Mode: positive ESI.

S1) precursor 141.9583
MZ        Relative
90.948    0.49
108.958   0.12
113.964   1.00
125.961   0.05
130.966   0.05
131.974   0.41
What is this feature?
Likely inorganic or metal-containing ion. It comes off at 166 s.

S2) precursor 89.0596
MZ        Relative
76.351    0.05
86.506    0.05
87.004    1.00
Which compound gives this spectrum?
Best ion formula, uncertain: C4H9O2+. May be an in-source fragment. It comes off at 166 s.

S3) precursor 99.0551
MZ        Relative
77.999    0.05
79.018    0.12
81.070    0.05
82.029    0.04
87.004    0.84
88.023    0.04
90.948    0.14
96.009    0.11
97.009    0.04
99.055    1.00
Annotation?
Ion formula C4H7N2O+; adduct and structure open. A better scan would help confirm this. It comes off at 167 s.

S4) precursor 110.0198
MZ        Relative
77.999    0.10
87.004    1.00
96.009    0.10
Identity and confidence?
Likely magnesium adduct ion: MgC2H4N3O+. It comes off at 173 s.

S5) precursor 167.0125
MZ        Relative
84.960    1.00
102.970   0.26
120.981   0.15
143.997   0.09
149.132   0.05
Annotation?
Likely inorganic or metal-containing ion. It comes off at 177 s.

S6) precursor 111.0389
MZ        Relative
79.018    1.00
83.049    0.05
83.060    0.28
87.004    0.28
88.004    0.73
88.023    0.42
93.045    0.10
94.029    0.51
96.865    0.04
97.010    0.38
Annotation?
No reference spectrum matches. No confident formula. It comes off at 181 s.

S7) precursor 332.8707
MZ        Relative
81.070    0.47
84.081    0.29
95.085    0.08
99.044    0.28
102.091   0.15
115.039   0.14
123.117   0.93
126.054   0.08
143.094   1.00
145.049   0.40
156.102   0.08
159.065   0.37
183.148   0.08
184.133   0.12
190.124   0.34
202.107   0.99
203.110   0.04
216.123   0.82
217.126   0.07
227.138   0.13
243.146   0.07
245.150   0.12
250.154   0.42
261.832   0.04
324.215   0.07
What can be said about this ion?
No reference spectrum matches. No confident formula. Low-mass fragments fit 123.117 C9H15+, 115.039 C5H7O3+, 102.091 C5H12NO+, 99.044 C5H7O2+, 95.085 C7H11+, 84.081 C5H10N+, 81.070 C6H9+. Often a marker: 84.081 (lysine or pipecolate immonium); isomers are possible. It comes off at 181 s.

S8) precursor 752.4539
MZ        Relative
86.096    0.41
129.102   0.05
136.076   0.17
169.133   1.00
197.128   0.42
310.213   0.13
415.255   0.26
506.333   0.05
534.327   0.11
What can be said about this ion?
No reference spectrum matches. No confident formula. Low-mass fragments fit 169.133 C9H17N2O+, 136.076 C8H10NO+, 129.102 C6H13N2O+, 86.096 C5H12N+. Often a marker: 136.076 (tyrosine immonium), 86.096 (leucine or isoleucine immonium); isomers are possible. It comes off at 186 s.

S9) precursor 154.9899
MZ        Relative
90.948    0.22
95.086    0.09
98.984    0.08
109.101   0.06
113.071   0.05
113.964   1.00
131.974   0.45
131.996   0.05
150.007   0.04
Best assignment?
Likely inorganic or metal-containing ion. It comes off at 189 s.

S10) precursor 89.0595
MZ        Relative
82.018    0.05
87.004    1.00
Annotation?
Best ion formula, uncertain: C4H9O2+. A better scan would help confirm this. It comes off at 191 s.

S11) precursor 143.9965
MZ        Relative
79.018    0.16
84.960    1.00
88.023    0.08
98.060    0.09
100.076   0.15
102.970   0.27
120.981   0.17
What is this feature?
Likely calcium adduct ion: CaC3H6NO3+. It comes off at 196 s.

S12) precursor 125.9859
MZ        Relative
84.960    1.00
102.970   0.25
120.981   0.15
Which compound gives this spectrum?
Likely calcium adduct ion: CaC3H4NO2+. It comes off at 196 s.

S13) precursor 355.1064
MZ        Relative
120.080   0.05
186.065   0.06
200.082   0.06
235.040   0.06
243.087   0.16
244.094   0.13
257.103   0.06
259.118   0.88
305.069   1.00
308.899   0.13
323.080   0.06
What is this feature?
C14H19N4O5S+; most likely C14H18N4O5S as [M+H]+. No structure assigned. A better scan would help confirm this. It comes off at 197 s.
Annotated peaks: 120.080 C8H10N+; 186.065 C10H8N3O+; 200.082 C11H10N3O+; 243.087 C12H11N4O2+; 244.094 C12H12N4O2+•; 257.103 C13H13N4O2+ loss of CH6O3S; 259.118 C13H15N4O2+ loss of CH4O3S; 305.069 C13H13N4O3S+ loss of CH6O2; 323.080 C13H15N4O4S+ loss of CH4O

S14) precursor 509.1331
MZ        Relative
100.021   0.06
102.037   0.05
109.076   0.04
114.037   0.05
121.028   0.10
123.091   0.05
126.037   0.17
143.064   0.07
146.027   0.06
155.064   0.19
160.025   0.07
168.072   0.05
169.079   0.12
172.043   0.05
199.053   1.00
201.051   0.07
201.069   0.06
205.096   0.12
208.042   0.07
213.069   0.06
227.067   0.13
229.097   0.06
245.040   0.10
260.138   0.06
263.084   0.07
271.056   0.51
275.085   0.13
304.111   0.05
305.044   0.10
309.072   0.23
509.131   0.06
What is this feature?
C22H29N4O4S3+; most likely C22H28N4O4S3 as [M+H]+. No structure assigned. It comes off at 198 s.
Annotated peaks: 100.021 C4H6NS+; 102.037 C4H8NS+; 109.076 C6H9N2+; 114.037 C5H8NS+; 121.028 C7H5O2+; 123.091 C7H11N2+; 126.037 C6H8NS+; 143.064 C6H11N2S+; 146.027 C5H8NO2S+; 155.064 C7H11N2S+; 160.025 C6H10NS2+; 169.079 C8H13N2S+; 172.043 C7H10NO2S+; 201.051 C8H13N2S2+; 205.096 C11H13N2O2+; 208.042 C10H10NO2S+; 227.067 C10H15N2S2+; 229.097 C13H13N2O2+; 245.040 C9H13N2O2S2+; 260.138 C14H18N3O2+; 263.084 C13H15N2O2S+; 304.111 C15H18N3O2S+; 309.072 C14H17N2O2S2+; 509.131 precursor

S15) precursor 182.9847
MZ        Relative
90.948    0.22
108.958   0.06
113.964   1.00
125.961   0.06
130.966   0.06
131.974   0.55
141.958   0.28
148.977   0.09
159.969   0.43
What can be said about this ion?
Likely inorganic or metal-containing ion. It comes off at 198 s.

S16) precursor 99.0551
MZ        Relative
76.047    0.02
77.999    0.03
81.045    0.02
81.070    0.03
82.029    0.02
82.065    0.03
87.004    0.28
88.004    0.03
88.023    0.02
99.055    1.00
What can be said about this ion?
C4H7N2O+; most likely C4H6N2O as [M+H]+. No structure assigned. It comes off at 208 s.

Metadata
Source: Homo sapiens
Mass spectrometer: Q Exactive
Study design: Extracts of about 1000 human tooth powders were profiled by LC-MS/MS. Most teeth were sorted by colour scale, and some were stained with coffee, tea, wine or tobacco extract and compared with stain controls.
Sample metadata: extract: methanol-water (1:1); clinical group: no disease reported; method: C18 reverse phase, ESI positive, Q Exactive; material: tooth powder
Dataset: phase2 1000 teeth
